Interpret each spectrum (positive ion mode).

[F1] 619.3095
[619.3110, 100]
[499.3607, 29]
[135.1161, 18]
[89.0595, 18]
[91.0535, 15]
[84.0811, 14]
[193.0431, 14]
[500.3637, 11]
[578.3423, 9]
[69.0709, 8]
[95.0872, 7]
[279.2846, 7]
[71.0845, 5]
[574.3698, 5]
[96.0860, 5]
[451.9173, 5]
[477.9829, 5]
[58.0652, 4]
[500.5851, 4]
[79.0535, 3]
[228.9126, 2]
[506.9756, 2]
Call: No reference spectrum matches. Formula: undetermined. Low-mass fragments fit 135.1161 C10H15+, 91.0535 C7H7+, 89.0595 C4H9O2+, 84.0811 C5H10N+, 79.0535 C6H7+, 58.0652 C3H8N+. Often a marker: 91.0535 (benzyl or tropylium), 89.0595 (polyethylene glycol unit), 84.0811 (lysine or pipecolate immonium); isomers are possible. RT = 5.4 min

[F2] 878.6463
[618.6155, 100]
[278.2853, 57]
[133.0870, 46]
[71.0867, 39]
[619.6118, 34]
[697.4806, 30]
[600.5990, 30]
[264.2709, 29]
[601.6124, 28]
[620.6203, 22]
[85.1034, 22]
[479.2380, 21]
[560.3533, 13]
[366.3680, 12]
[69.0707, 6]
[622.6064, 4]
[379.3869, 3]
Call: Likely the lipid PI-Cer 41:1;O2 (C47H92NO11P, [M+H]+). RT = 6.8 min

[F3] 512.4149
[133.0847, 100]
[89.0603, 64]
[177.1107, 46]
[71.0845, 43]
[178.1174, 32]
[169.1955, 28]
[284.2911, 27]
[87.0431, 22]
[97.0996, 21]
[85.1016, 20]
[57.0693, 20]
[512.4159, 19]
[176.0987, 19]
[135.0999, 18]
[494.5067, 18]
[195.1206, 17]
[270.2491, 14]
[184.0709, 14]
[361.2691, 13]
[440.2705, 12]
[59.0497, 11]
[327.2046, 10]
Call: Ion C26H58NO8+, likely [M+NH4]+ of C26H54O8; structure open. RT = 7.2 min

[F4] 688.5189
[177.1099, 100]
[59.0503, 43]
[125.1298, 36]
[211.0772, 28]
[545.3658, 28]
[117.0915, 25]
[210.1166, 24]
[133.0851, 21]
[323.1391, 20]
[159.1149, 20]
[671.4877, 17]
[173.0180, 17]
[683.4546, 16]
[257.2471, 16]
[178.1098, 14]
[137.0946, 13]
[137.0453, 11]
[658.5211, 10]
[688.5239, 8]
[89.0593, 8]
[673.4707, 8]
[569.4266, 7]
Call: Ion formula C34H74NO12+; adduct and structure open. This scan alone may not settle the call. RT = 8.3 min

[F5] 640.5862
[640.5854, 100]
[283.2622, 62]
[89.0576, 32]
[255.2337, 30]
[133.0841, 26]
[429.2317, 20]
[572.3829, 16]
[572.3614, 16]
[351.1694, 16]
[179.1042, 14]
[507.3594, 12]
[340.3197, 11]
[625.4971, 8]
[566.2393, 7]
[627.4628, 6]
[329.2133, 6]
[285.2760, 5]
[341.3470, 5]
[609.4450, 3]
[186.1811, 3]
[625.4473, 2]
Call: Tentative composition C39H78NO5+. RT = 8.6 min

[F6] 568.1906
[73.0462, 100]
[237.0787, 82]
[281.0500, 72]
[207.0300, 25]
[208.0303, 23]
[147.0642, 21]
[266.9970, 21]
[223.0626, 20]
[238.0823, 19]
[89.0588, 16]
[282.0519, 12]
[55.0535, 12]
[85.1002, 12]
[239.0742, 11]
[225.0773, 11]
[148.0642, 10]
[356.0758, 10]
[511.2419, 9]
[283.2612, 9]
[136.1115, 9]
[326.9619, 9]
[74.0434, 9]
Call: Likely siloxane background ion. Confidence 0.95. RT = 9.0 min

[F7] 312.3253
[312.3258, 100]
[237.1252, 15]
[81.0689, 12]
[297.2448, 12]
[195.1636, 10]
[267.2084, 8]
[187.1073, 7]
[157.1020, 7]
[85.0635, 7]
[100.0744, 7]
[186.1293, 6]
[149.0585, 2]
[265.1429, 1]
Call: Tentative composition C20H42NO+. This scan alone may not settle the call. RT = 9.0 min

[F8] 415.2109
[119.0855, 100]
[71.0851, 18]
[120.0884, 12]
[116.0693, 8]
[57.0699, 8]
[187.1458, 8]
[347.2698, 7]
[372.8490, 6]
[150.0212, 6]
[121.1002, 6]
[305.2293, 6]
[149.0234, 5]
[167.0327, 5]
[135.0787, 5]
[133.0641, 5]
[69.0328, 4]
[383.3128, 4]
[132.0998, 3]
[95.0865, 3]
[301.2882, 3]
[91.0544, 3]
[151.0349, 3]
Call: [M+H]+ of C24H30O6; probably Austinoneol, C=C1C2(C)CC3=C(C)C4(C=CC(=O)OC4(C)C)CCC3(C)C1(C(=O)OC)C(=O)C2O or a near isomer. Confidence 0.74. RT = 9.3 min.
Possible structures for C24H30O6 [M+H]+ (probability): 43% Austinoneol, C=C1C2(C)CC3=C(C)C4(C=CC(=O)OC4(C)C)CCC3(C)C1(C(=O)OC)C(=O)C2O; 10% Dimethyldibenzylidene sorbitol, Cc1ccc(C2OC3COC(c4ccc(C)c(C)c4)OC3C(C(O)CO)O2)cc1C; 47% not listed
Peaks: 149.0234 C8H5O3+; 133.0641 C9H9O+; 121.1002 C9H13+; 119.0855 C9H11+; 71.0851 C5H11+; 69.0328 C4H5O+; 57.0699 C4H9+

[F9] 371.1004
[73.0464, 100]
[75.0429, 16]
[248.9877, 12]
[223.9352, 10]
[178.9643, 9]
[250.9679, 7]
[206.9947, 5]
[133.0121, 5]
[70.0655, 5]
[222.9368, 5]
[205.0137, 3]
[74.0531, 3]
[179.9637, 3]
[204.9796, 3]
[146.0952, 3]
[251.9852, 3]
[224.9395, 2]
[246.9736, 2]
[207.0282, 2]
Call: Likely siloxane background ion. Confidence 0.95. RT = 9.4 min

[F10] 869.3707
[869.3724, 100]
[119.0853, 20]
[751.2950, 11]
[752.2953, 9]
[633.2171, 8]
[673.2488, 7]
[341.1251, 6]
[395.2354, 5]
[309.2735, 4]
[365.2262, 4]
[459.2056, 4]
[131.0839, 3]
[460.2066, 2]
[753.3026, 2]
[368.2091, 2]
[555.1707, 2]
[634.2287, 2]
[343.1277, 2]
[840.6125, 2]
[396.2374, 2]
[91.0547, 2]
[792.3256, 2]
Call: Ion C53H59O7P2+, likely [M+H]+ of C53H58O7P2; structure open. This scan alone may not settle the call. Confidence 0.74. RT = 9.9 min.
Possible structures for C53H58O7P2 [M+H]+ (probability): 11% CC(C)(c1ccccc1)c1ccc(OP2OCC3(CO2)COP(=O)(Oc2ccc(C(C)(C)c4ccccc4)cc2C(C)(C)c2ccccc2)OC3)c(C(C)(C)c2ccccc2)c1 (in silico); 89% not listed
Peaks: 869.3724 precursor; 365.2262 C28H29+; 119.0853 C9H11+; 91.0547 C7H7+

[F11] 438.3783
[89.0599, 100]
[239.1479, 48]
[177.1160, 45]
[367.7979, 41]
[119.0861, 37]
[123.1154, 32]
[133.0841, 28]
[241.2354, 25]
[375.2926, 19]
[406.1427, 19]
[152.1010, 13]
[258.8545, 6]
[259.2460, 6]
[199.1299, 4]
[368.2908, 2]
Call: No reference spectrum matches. Formula: undetermined. Low-mass fragments fit 119.0861 C9H11+, 89.0599 C4H9O2+. Often a marker: 89.0599 (polyethylene glycol unit); isomers are possible. RT = 10.4 min

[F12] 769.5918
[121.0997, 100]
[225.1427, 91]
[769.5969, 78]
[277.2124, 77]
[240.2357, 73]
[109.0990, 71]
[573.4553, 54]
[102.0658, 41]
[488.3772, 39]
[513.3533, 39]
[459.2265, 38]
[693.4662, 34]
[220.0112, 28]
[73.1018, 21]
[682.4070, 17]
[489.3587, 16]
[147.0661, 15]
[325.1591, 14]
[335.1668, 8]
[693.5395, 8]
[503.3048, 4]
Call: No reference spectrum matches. Formula: undetermined. Low-mass fragments fit 102.0658 C3H8N3O+, 73.1018 C5H13+. RT = 11.0 min

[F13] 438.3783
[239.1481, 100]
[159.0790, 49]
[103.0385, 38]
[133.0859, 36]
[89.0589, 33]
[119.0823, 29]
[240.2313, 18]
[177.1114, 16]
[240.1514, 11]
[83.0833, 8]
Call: Tentative composition C23H52NO6+. This scan alone may not settle the call. Confidence 0.67. RT = 11.6 min.
Possible structures for C23H48O6 [M+NH4]+ (probability): 8% 2-[2-[2-[2-(2-tridecoxyethoxy)ethoxy]ethoxy]ethoxy]ethanol, CCCCCCCCCCCCCOCCOCCOCCOCCOCCO; 5% CCCCCCCCCCCC(C)OCCOCCOCCOCCOCCO (in silico); 87% not listed
Peaks: 240.2313 C15H30NO+; 239.1481 C10H23O6+; 103.0385 C4H7O3+

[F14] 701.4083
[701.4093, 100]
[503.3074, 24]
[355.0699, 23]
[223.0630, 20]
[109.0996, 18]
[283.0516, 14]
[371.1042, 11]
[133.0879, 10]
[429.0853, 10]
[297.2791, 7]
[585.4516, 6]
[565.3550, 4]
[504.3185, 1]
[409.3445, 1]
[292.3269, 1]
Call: Tentative composition C42H63KO4P+. This ion alone may not settle the call. RT = 12.0 min

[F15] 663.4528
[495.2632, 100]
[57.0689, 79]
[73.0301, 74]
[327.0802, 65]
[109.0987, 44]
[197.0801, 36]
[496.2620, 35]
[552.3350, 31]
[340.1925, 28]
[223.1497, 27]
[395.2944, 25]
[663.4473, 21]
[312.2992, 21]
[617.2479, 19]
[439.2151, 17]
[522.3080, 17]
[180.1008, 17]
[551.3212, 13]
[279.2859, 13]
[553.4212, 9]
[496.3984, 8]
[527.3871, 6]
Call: Tentative composition C42H64O4P+. RT = 13.4 min

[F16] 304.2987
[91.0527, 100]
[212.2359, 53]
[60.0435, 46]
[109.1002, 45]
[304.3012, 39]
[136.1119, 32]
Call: Tentative composition C21H38N+. RT = 13.9 min

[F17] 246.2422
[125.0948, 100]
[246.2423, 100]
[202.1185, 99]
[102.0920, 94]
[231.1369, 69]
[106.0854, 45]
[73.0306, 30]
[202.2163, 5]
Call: Tentative composition C14H32NO2+. RT = 14.0 min

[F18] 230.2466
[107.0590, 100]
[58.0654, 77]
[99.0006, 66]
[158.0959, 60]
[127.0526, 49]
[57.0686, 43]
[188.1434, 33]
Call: Tentative composition C14H32NO+. This scan alone may not settle the call. Some main peaks are unassigned, so the spectrum may be mixed. RT = 14.2 min

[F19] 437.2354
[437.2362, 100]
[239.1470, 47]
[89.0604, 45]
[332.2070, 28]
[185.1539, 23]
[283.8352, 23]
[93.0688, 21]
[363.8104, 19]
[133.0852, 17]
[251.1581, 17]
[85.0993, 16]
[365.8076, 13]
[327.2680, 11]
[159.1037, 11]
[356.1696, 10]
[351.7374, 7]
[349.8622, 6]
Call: Tentative composition C18H38NaO10+. This ion alone may not settle the call. RT = 14.8 min

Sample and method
MS platform: 6545 Q-TOF LC/MS
This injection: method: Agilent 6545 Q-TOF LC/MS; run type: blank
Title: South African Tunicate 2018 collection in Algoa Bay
